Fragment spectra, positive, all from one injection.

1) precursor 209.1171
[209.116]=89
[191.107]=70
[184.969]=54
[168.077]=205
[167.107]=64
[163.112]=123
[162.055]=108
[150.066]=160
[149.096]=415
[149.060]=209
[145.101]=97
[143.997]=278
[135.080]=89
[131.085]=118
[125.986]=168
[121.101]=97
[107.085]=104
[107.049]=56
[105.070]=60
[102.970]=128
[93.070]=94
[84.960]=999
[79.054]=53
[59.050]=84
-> Best ion formula, uncertain: C12H17O3+. Some main peaks are unassigned, so the spectrum may be mixed. Retention time: 109 s.

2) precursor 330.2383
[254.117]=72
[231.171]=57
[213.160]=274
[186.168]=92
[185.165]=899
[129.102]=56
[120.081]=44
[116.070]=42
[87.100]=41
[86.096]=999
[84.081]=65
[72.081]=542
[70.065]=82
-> Likely formula C16H31N3O4 ([M+H]+, ion C16H32N3O4+). Likely class: Polypeptides. Retention time: 116 s.
Annotated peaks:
- 231.171: C11H23N2O3+ loss of C5H9NO
- 213.160: C11H21N2O2+ loss of C5H11NO2
- 185.165: C10H21N2O+ loss of C6H11NO3
- 129.102: C6H13N2O+
- 120.081: C8H10N+
- 116.070: C5H10NO2+
- 86.096: C5H12N+
- 84.081: C5H10N+
- 72.081: C4H10N+
- 70.065: C4H8N+
Candidates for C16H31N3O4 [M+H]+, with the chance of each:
- 0.11 Leu-Val-Val, CC(C)CC(N)C(=O)NC(C(=O)NC(C(=O)O)C(C)C)C(C)C
- 0.05 Ile-Val-Val, CCC(C)C(N)C(=O)NC(C(=O)NC(C(=O)O)C(C)C)C(C)C
- 0.05 Val-Ile-Val, CCC(C)C(NC(=O)C(N)C(C)C)C(=O)NC(C(=O)O)C(C)C
- 0.03 Val-Leu-Val, CC(C)CC(NC(=O)C(N)C(C)C)C(=O)NC(C(=O)O)C(C)C
- 0.76 other

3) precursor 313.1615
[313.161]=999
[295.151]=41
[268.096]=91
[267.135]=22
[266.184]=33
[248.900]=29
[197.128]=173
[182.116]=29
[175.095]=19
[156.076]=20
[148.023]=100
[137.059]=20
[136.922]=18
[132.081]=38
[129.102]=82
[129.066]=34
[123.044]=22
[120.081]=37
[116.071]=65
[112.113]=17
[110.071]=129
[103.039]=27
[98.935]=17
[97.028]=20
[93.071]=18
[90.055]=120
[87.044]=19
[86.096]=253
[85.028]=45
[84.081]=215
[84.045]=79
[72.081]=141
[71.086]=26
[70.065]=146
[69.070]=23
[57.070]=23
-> Losses from the precursor: H2O to 295.151. Low-mass fragments fit 132.081 C9H10N+, 120.081 C8H10N+, 116.071 C5H10NO2+, 112.113 C7H14N+, 103.039 C4H7O3+, 93.071 C7H9+, 90.055 C3H8NO2+, 87.044 C4H7O2+, 86.096 C5H12N+, 85.028 C4H5O2+, 84.081 C5H10N+, 84.045 C4H6NO+, 72.081 C4H10N+, 71.086 C5H11+, 70.065 C4H8N+, 69.070 C5H9+, 57.070 C4H9+. Possible markers: 86.096 (leucine or isoleucine immonium), 84.081 (lysine or pipecolate immonium), 84.045 (glutamate or glutamine fragment). Tentative formulas, best first: C11H25N2O8+ 0.43. Retention time: 102 s.

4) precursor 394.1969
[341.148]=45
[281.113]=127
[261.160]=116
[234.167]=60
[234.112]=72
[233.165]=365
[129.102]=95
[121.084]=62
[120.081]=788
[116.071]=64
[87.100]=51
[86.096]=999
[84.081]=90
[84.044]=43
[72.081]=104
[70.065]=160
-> Likely formula C19H27N3O6 ([M+H]+, ion C19H28N3O6+). Retention time: 111 s.
Annotated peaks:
- 341.148: C19H21N2O4+ loss of 2 H2O + NH3
- 281.113: C13H17N2O5+ loss of C6H11NO
- 261.160: C15H21N2O2+ loss of C4H7NO4
- 234.112: C13H16NO3+ loss of C6H12N2O3
- 233.165: C14H21N2O+ loss of C5H7NO5
- 129.102: C6H13N2O+
- 120.081: C8H10N+
- 116.071: C5H10NO2+
- 86.096: C5H12N+
- 84.081: C5H10N+
- 84.044: C4H6NO+
- 72.081: C4H10N+
- 70.065: C4H8N+
Candidates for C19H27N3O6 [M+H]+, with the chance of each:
- 0.24 Ile-Phe-Asp, CCC(C)C(N)C(=O)NC(Cc1ccccc1)C(=O)NC(CC(=O)O)C(=O)O
- 0.05 Leu-Phe-Asp, CC(C)CC(N)C(=O)NC(Cc1ccccc1)C(=O)NC(CC(=O)O)C(=O)O
- 0.71 other

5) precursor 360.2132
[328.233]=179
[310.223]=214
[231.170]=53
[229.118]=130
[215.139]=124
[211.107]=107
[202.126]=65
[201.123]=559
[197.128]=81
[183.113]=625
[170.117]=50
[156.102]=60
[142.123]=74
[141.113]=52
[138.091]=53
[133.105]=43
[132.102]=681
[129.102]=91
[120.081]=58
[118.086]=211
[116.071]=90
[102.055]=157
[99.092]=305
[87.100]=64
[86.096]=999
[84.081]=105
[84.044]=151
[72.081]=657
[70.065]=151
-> [M+H]+ of C16H29N3O6; a weak lead is Glu-Val-Ile, CCC(C)C(NC(=O)C(NC(=O)C(N)CCC(=O)O)C(C)C)C(=O)O or something close to it. Retention time: 109 s.
Annotated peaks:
- 231.170: C11H23N2O3+ loss of C5H7NO3
- 229.118: C10H17N2O4+ loss of C6H13NO2
- 215.139: C10H19N2O3+ loss of C6H11NO3
- 211.107: C10H15N2O3+ loss of C6H15NO3
- 201.123: C9H17N2O3+ loss of C7H13NO3
- 197.128: C10H17N2O2+ loss of C6H13NO4
- 183.113: C9H15N2O2+ loss of C7H15NO4
- 170.117: C9H16NO2+ loss of C7H14N2O4
- 156.102: C8H14NO2+
- 142.123: C8H16NO+
- 138.091: C8H12NO+
- 132.102: C6H14NO2+
- 129.102: C6H13N2O+
- 120.081: C8H10N+
- 118.086: C5H12NO2+
- 116.071: C5H10NO2+
- 102.055: C4H8NO2+
- 99.092: C5H11N2+
- 86.096: C5H12N+
- 84.081: C5H10N+
- 84.044: C4H6NO+
- 72.081: C4H10N+
- 70.065: C4H8N+
Candidates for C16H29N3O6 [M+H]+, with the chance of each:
- 0.25 Glu-Val-Ile, CCC(C)C(NC(=O)C(NC(=O)C(N)CCC(=O)O)C(C)C)C(=O)O
- 0.13 Glu-Val-Leu, CC(C)CC(NC(=O)C(NC(=O)C(N)CCC(=O)O)C(C)C)C(=O)O
- 0.62 other

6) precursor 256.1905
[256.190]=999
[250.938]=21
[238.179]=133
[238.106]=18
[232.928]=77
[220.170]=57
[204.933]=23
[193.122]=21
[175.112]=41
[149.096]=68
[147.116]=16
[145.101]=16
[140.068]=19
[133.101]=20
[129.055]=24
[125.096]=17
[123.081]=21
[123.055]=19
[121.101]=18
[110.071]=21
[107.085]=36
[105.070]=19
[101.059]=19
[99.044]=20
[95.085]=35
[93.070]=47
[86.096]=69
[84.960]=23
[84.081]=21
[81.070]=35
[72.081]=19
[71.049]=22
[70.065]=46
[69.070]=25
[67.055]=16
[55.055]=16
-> Best ion formula, uncertain: C14H26NO3+. Retention time: 118 s.
Annotated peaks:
- 256.190: C14H26NO3+ precursor
- 238.179: C14H24NO2+ loss of H2O
- 220.170: C14H22NO+ loss of 2 H2O
- 193.122: C12H17O2+ loss of C2H9NO
- 175.112: C12H15O+ loss of C2H11NO2
- 147.116: C11H15+ loss of C3H11NO3
- 145.101: C11H13+ loss of C3H13NO3
- 133.101: C10H13+ loss of C4H13NO3
- 129.055: C6H9O3+ loss of C8H17N
- 125.096: C8H13O+ loss of C6H13NO2
- 123.081: C8H11O+ loss of C6H15NO2
- 107.085: C8H11+ loss of C6H15NO3
- 105.070: C8H9+ loss of C6H17NO3
- 101.059: C5H9O2+ loss of C9H17NO
- 99.044: C5H7O2+ loss of C9H19NO
- 95.085: C7H11+ loss of C7H15NO3
- 93.070: C7H9+ loss of C7H17NO3
- 86.096: C5H12N+ loss of C9H14O3
- 84.081: C5H10N+ loss of C9H16O3
- 81.070: C6H9+ loss of C8H17NO3
- 72.081: C4H10N+ loss of C10H16O3
- 71.049: C4H7O+ loss of C10H19NO2
- 70.065: C4H8N+ loss of C10H18O3
- 69.070: C5H9+ loss of C9H17NO3
- 67.055: C5H7+ loss of C9H19NO3
- 55.055: C4H7+

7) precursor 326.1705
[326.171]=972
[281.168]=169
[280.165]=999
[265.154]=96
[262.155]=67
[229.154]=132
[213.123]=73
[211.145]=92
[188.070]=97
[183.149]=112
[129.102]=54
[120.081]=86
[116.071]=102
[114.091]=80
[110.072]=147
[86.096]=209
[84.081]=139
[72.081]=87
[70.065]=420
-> Likely formula C15H23N3O5 ([M+H]+, ion C15H24N3O5+). Retention time: 102 s.
Annotated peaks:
- 326.171: C15H24N3O5+ precursor
- 280.165: C14H22N3O3+ loss of CH2O2
- 265.154: C14H21N2O3+ loss of CH3NO2
- 262.155: C14H20N3O2+ loss of CH2O2 + H2O
- 229.154: C11H21N2O3+ loss of C4H3NO2
- 213.123: C10H17N2O3+ loss of C5H7NO2
- 211.145: C11H19N2O2+ loss of C4H5NO3
- 183.149: C10H19N2O+ loss of C5H5NO4
- 129.102: C6H13N2O+ loss of C9H11NO4
- 120.081: C8H10N+
- 116.071: C5H10NO2+
- 114.091: C6H12NO+
- 110.072: C5H8N3+
- 86.096: C5H12N+
- 84.081: C5H10N+
- 72.081: C4H10N+
- 70.065: C4H8N+

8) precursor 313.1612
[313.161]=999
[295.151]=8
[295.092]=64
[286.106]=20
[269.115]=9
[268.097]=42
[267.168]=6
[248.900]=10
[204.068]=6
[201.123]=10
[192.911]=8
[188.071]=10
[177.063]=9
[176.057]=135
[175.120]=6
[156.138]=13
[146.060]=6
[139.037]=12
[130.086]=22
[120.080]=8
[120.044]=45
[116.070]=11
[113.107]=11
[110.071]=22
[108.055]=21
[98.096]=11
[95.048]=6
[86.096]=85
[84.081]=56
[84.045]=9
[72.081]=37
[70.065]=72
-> Low-mass fragments fit 120.080 C8H10N+, 116.070 C5H10NO2+, 113.107 C6H13N2+, 98.096 C6H12N+, 86.096 C5H12N+, 84.081 C5H10N+, 84.045 C4H6NO+, 72.081 C4H10N+, 70.065 C4H8N+. Possible markers: 86.096 (leucine or isoleucine immonium), 84.081 (lysine or pipecolate immonium), 70.065 (proline immonium). Retention time: 113 s.

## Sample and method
Sample origin: Mus musculus
MS platform: Q Exactive
Preparation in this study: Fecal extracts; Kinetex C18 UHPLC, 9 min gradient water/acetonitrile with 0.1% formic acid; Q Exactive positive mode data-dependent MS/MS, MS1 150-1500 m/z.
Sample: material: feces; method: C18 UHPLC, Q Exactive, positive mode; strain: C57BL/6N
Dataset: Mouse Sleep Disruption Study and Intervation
